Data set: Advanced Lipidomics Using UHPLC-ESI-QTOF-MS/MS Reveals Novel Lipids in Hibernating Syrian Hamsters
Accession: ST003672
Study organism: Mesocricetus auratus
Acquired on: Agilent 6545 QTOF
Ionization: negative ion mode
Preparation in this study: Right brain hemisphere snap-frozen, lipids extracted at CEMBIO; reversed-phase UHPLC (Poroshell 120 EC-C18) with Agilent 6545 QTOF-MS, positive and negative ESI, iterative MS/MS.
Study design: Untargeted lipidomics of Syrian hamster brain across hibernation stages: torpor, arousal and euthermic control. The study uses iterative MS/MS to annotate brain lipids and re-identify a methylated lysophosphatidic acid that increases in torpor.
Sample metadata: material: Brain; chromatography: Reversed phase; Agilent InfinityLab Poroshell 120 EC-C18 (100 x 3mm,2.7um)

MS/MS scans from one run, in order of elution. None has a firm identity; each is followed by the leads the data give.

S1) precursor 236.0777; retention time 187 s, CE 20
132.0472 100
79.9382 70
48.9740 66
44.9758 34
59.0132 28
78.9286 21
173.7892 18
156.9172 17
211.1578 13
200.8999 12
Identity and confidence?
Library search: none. Formula candidates: C9H18NO2S2- (46% of fragment height).

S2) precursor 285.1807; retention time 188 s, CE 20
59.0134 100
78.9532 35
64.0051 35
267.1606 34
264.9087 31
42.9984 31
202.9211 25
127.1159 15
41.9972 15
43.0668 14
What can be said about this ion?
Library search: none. Formula: undetermined.

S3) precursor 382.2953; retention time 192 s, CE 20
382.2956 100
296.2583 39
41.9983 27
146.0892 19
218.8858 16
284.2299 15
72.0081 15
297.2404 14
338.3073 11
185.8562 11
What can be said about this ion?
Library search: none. Formula candidates: C20H39F3NO2- (69% of fragment height). Neutral losses: CO2 to 338.3073.

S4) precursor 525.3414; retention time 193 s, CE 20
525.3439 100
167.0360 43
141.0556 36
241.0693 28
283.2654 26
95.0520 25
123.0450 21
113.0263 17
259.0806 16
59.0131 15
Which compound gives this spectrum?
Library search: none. Formula: undetermined.

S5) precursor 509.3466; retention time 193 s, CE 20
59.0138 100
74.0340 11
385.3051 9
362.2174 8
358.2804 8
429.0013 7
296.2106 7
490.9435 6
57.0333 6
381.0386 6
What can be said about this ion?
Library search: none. Formula: undetermined.

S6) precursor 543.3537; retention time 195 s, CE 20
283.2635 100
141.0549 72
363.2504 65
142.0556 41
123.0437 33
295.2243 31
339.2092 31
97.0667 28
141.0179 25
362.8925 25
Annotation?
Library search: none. Formula: undetermined.

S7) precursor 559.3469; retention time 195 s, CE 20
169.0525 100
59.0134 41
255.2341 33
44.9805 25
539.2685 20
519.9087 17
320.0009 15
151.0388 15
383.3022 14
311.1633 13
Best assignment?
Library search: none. Formula: undetermined.

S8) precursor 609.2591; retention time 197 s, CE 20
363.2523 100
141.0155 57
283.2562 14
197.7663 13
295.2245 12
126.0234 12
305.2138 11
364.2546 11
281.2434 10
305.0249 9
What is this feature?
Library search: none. Formula candidates: C34H39F2N2O4S- (83% of fragment height).

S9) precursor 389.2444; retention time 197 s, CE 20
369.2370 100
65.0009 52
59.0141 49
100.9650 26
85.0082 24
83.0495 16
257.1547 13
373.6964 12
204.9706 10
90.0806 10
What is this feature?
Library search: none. Formula: undetermined. Neutral losses: HF to 369.2370.

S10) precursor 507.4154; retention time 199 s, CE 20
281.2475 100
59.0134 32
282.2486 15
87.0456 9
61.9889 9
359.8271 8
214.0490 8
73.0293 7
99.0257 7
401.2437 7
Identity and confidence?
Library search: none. Formula candidates: C30H55N2O4- (59% of fragment height).

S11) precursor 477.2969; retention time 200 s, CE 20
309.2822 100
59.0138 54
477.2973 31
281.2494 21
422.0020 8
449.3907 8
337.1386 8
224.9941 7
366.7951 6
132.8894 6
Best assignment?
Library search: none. Formula candidates: C26H41N2O6- (59% of fragment height).

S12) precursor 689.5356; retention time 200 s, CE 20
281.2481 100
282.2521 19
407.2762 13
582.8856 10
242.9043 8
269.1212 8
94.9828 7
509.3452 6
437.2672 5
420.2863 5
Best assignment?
Ion formula probably C42H73O7-.

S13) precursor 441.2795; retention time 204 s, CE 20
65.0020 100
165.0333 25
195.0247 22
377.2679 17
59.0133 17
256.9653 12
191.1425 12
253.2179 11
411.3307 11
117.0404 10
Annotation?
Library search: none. Formula candidates: C23H41N2O4S- (70% of fragment height).

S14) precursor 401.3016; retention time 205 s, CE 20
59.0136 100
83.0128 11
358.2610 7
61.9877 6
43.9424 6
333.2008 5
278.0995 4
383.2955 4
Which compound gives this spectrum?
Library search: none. Formula candidates: C21H41N2O5- (57% of fragment height).

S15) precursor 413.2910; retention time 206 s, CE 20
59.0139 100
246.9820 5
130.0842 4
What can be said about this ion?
Ion formula probably C23H41O6-.
